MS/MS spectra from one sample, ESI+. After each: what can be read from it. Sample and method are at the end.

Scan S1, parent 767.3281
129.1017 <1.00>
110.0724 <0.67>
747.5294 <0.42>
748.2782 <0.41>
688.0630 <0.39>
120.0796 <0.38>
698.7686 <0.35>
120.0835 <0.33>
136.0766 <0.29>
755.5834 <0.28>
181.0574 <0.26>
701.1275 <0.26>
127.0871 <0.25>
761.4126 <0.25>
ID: Small ions: 136.0766 C8H10NO+, 127.0871 C6H11N2O+. Often a marker: 136.0766 (tyrosine immonium); isomers are possible. The spectrum may be mixed. Retention 14.3 min. Collision energy 15.

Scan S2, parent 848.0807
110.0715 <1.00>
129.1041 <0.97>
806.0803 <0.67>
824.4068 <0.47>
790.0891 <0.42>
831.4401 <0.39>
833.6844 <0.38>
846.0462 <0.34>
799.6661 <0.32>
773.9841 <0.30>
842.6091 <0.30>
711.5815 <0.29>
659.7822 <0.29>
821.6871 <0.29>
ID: Small ions: 110.0715 C5H8N3+. Often a marker: 110.0715 (histidine immonium); isomers are possible. The spectrum may be mixed. Retention 14.1 min. Collision energy 15.

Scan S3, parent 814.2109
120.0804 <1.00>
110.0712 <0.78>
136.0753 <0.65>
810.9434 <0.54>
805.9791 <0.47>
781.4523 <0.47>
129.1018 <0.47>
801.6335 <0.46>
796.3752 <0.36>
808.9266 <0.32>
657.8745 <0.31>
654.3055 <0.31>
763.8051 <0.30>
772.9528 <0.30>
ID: Small ions: 120.0804 C8H10N+, 110.0712 C5H8N3+. Often a marker: 120.0804 (phenylalanine immonium), 110.0712 (histidine immonium); isomers are possible. The spectrum may be mixed. Retention 14.2 min. Collision energy 15.

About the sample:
MS platform: Waters SYNAPT G2-S
